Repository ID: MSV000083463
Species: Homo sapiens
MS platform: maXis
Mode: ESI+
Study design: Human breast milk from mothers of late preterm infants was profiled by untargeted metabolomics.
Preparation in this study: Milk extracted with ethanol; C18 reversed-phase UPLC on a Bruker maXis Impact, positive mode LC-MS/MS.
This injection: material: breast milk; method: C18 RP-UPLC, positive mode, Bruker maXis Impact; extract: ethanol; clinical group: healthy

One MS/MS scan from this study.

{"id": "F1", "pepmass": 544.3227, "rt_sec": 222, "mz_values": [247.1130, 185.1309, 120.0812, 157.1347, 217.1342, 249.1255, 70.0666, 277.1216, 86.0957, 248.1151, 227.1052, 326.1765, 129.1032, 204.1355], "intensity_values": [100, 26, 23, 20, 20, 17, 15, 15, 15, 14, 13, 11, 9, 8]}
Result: Low-mass fragments fit 120.0812 C8H10N+, 86.0957 C5H12N+.
